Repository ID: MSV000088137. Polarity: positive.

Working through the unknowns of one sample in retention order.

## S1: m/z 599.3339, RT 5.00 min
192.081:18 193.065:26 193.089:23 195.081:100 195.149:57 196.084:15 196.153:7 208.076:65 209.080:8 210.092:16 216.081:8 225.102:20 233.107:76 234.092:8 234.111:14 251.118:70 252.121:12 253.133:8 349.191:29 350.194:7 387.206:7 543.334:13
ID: Tentative formulas, best first: C33H47N2O8+ 0.09. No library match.

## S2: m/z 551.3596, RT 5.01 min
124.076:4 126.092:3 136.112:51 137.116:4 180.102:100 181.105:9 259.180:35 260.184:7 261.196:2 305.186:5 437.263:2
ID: Low-mass fragments fit 136.112 C9H14N+. Tentative formulas, best first: C32H47N4O4+ 0.10. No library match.

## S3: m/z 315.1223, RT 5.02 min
105.033:18[C7H5O+ benzoyl] 149.060:100[C9H9O2+ from *CCOC(=O)c1ccccc1] 150.063:10
ID: [M+H]+ of C18H18O5, probably Diethylene glycol dibenzoate, O=C(OCCOCCOC(=O)c1ccccc1)c1ccccc1.
Possible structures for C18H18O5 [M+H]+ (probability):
84% Diethylene glycol dibenzoate, O=C(OCCOCCOC(=O)c1ccccc1)c1ccccc1
16% something else

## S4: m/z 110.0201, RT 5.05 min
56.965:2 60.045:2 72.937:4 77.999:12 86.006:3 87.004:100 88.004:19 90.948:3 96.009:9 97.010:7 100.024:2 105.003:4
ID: Likely magnesium adduct ion: MgC2H4N3O+. A better scan would help confirm this.

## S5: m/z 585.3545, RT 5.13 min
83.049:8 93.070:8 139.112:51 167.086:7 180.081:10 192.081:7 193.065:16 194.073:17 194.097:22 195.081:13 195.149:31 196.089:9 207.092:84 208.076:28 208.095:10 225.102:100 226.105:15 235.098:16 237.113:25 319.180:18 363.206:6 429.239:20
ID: Low-mass fragments fit 139.112 C9H15O+, 93.070 C7H9+, 83.049 C5H7O+. Formula: undetermined. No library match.

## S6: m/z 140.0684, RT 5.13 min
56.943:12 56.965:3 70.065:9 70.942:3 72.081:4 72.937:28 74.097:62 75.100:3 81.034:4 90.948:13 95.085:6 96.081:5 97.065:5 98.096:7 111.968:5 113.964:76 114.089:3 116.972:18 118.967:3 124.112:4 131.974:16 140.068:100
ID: Low-mass fragments fit 72.081 C4H10N+, 70.065 C4H8N+. Formula: undetermined. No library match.

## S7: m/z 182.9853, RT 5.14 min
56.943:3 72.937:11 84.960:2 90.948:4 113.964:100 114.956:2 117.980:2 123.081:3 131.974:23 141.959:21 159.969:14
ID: Reads as inorganic or metal-containing ion.

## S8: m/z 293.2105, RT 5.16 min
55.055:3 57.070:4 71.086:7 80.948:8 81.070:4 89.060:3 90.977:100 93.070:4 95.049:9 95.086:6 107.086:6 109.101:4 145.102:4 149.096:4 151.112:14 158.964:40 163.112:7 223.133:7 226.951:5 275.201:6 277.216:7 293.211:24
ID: Composition C18H29O3+; not identified further. A better scan would help confirm this. Much of the strong signal is not assigned to this ion.
